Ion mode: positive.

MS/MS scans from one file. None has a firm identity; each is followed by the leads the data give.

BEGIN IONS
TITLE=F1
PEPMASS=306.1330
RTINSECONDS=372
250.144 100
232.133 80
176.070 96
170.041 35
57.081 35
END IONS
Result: Ion formula probably C16H20NO5+. Confidence 0.53.
Annotated peaks: 176.070 = C10H10NO2+; 232.133 = C14H18NO2+ (C2H2O3 lost); 250.144 = C14H20NO3+ (C2O2 lost)

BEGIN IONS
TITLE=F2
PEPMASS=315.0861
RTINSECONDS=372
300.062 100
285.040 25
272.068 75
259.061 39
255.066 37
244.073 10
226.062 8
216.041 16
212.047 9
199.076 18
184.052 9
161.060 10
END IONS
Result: Ion C17H15O6+, likely [M+H]+ of C17H14O6; structure open. Confidence 0.82.
Annotated peaks: 161.060 = C10H9O2+; 199.076 = C13H11O2+; 216.041 = C12H8O4+•; 255.066 = C15H11O4+ (C2H4O2 lost); 259.061 = C14H11O5+ (C3H4O lost); 272.068 = C15H12O5+•; 285.040 = C15H9O6+ (C2H6 lost); 300.062 = C16H12O6+•

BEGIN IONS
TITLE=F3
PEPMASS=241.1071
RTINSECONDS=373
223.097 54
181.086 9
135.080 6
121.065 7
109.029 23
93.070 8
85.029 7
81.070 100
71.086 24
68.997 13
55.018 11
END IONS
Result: Ion formula probably C12H17O5+. Confidence 0.81.
Annotated peaks: 55.018 = C3H3O+; 68.997 = C3HO2+; 71.086 = C5H11+; 81.070 = C6H9+; 85.029 = C4H5O2+; 93.070 = C7H9+; 109.029 = C6H5O2+; 121.065 = C8H9O+; 135.080 = C9H11O+; 181.086 = C10H13O3+ (C2H4O2 lost); 223.097 = C12H15O4+ (H2O lost)

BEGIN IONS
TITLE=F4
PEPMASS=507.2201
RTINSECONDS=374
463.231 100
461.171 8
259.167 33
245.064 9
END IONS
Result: Ion formula probably C24H36NaO10+. Confidence 0.64.
Annotated peaks: 259.167 = C15H24NaO2+; 463.231 = C23H36NaO8+ (CO2 lost)

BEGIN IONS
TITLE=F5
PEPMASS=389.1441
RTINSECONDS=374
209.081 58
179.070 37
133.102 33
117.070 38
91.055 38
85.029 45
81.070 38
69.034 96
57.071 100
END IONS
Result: Ion formula probably C17H25O10+. Confidence 0.62.
Annotated peaks: 57.071 = C4H9+; 69.034 = C4H5O+; 81.070 = C6H9+; 85.029 = C4H5O2+; 91.055 = C7H7+; 117.070 = C9H9+; 133.102 = C10H13+; 179.070 = C10H11O3+; 209.081 = C11H13O4+

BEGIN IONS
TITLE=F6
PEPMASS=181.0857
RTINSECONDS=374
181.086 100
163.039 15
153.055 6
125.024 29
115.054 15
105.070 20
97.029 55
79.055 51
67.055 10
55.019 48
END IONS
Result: Ion formula probably C10H13O3+. Confidence 0.78.
Annotated peaks: 55.019 = C3H3O+; 67.055 = C5H7+; 79.055 = C6H7+; 97.029 = C5H5O2+ (C5H8O lost); 105.070 = C8H9+ (C2H4O3 lost); 115.054 = C9H7+ (CH6O3 lost); 125.024 = C6H5O3+ (C4H8 lost); 153.055 = C8H9O3+ (C2H4 lost); 181.086 = C10H13O3+ (precursor)
Ranked candidates for C10H12O3 [M+H]+: 4-methyl-2-[(1Z)-2-methylbuta-1,3-dienoxy]-2H-furan-5-one, C=CC(C)=COC1C=C(C)C(=O)O1 10%; something else 90%

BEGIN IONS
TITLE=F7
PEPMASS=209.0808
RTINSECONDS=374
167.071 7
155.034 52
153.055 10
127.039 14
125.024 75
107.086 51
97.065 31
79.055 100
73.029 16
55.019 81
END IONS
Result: Ion formula probably C11H13O4+. Confidence 0.65.
Annotated peaks: 55.019 = C3H3O+; 73.029 = C3H5O2+; 79.055 = C6H7+; 97.065 = C6H9O+; 107.086 = C8H11+; 125.024 = C6H5O3+ (C5H8O lost); 127.039 = C6H7O3+ (C5H6O lost); 153.055 = C8H9O3+ (C3H4O lost); 155.034 = C7H7O4+ (C4H6 lost); 167.071 = C9H11O3+ (C2H2O lost)

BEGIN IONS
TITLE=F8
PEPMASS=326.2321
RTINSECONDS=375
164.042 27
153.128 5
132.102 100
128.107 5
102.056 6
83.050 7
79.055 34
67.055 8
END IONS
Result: Ion formula probably C18H32NO4+. Confidence 0.81.
Annotated peaks: 67.055 = C5H7+; 79.055 = C6H7+; 83.050 = C5H7O+; 102.056 = C4H8NO2+; 128.107 = C7H14NO+; 132.102 = C6H14NO2+; 153.128 = C10H17O+
Ranked candidates for C18H31NO4 [M+H]+: N-<9,10-dihydrojasmonoyl>-(S)-isoleucine, CCCCCC1C(=O)CCC1CC(=O)NC(C(=O)O)C(C)CC 22%; something else 78%

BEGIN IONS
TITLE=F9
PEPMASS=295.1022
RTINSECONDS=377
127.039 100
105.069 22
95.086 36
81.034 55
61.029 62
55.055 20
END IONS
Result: Ion formula probably C11H19O9+. A better scan would help confirm this. Confidence 0.82.
Annotated peaks: 55.055 = C4H7+; 61.029 = C2H5O2+; 81.034 = C5H5O+; 95.086 = C7H11+; 105.069 = C8H9+; 127.039 = C6H7O3+
Ranked candidates for C11H20O10 [M+H-H2O]+: beta-Gal-(1->3)-Ara, OCC1OC(OC2C(O)COC(O)C2O)C(O)C(O)C1O 4%; Arabino-galactose, OCC1OC(O)C(O)C(OC2OCC(O)C(O)C2O)C1O 3%; Glcp-(1<->1)-Xylp, OCC1OC(OC2OCC(O)C(O)C2O)C(O)C(O)C1O 3%; something else 90%

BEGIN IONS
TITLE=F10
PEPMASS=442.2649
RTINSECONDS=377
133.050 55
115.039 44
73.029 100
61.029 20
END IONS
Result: Ion formula probably C19H40NO10+. Likely class: Fatty Acyls. Confidence 0.90.
Annotated peaks: 61.029 = C2H5O2+; 73.029 = C3H5O2+; 115.039 = C5H7O3+; 133.050 = C5H9O4+
Ranked candidates for C19H36O10 [M+NH4]+: CCCCCCCCOC1OC(C(CO)OC2OC(CO)C(O)C2O)C(O)C1O 18%; CCCCCCCCOC1OC(CO)C(O)C1OC1OC(CO)C(O)C(O)C1O 11%; CCCCCCCCOC1OCC(OC2OC(CO)C(O)C(O)C2O)C(O)C1O 9%; CCCCCCCCOC1OC(COC2OC(CO)C(O)C2O)C(O)C(O)C1O 8%; CCCCCCCCOC1OC(COC2OC(CO)C(O)C(O)C2O)C(O)C1O 8%; something else 46%

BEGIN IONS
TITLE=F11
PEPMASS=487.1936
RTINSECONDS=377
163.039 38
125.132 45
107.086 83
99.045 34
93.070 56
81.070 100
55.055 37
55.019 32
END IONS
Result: [M+K]+ of C21H36O10; a weak lead is Linalyl beta-vicianoside, C=CC(C)(CCC=C(C)C)OC1OC(COC2OCC(O)C(O)C2O)C(O)C(O)C1O or something close to it. Another ion of the same compound would help confirm this. Confidence 0.63.
Annotated peaks: 55.019 = C3H3O+; 55.055 = C4H7+; 81.070 = C6H9+; 93.070 = C7H9+; 99.045 = C5H7O2+; 107.086 = C8H11+; 125.132 = C9H17+; 163.039 = C9H7O3+

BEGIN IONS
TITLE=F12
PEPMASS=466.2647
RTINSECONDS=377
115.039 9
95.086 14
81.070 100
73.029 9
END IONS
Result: [M+NH4]+ of C21H36O10; probably Linalyl beta-vicianoside, C=CC(C)(CCC=C(C)C)OC1OC(COC2OCC(O)C(O)C2O)C(O)C(O)C1O or a near isomer. Confidence 0.72.
Annotated peaks: 73.029 = C3H5O2+; 81.070 = C6H9+; 95.086 = C7H11+; 115.039 = C5H7O3+
Ranked candidates for C21H36O10 [M+NH4]+: Linalyl beta-vicianoside, C=CC(C)(CCC=C(C)C)OC1OC(COC2OCC(O)C(O)C2O)C(O)C(O)C1O 30%; C=CC(C)(CCC=C(C)C)OC1OC(COC2OC(CO)C(O)C2O)C(O)C(O)C1O 23%; C=CC(C)(CCC=C(C)C)OC1OC(CO)C(O)C(O)C1OC1OC(CO)C(O)C1O 9%; C=CC(C)(CCC=C(C)C)OC1OC(COC2OCC(O)(CO)C2O)C(O)C(O)C1O 5%; CC(C)=CCCC(C)=CCOC1OC(C(O)C2OC(CO)C(O)C2O)C(O)C(O)C1O 4%; something else 29%

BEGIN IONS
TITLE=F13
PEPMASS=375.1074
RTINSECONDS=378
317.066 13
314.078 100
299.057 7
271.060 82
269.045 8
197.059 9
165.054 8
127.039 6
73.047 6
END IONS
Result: Ion formula probably C19H19O8+. Confidence 0.69.
Annotated peaks: 127.039 = C6H7O3+; 165.054 = C9H9O3+; 197.059 = C13H9O2+; 269.045 = C15H9O5+; 271.060 = C15H11O5+; 314.078 = C17H14O6+•; 317.066 = C16H13O7+ (C3H6O lost)
Ranked candidates for C19H18O8 [M+H]+: COc1cc(-c2oc3cc(O)cc(O)c3c(=O)c2OC)cc(OC)c1OC 12%; COc1ccc(-c2oc3cc(O)cc(O)c3c(=O)c2OC)c(OC)c1OC 6%; something else 82%

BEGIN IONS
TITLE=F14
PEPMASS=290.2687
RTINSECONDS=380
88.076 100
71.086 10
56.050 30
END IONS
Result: Ion formula probably C16H36NO3+. Confidence 0.68.
Annotated peaks: 56.050 = C3H6N+; 71.086 = C5H11+; 88.076 = C4H10NO+
Ranked candidates: 16-hydroxypalmitic acid, O=C(O)CCCCCCCCCCCCCCCO as [M+NH4]+ 26%; hexadecaneperoxoic acid, CCCCCCCCCCCCCCCC(=O)OO as [M+NH4]+ 4%; 1-decoxy-3-[2-hydroxyethyl(methyl)amino]propan-2-ol, CCCCCCCCCCOCC(O)CN(C)CCO as [M+H]+ 4%; something else 66%

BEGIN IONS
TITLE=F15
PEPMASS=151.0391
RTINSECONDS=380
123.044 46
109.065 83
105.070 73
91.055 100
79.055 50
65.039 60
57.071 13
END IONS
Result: Ion formula probably C8H7O3+. Confidence 0.68.
Annotated peaks: 65.039 = C5H5+ (C3H2O3 lost); 79.055 = C6H7+ (C2O3 lost); 123.044 = C7H7O2+ (CO lost)
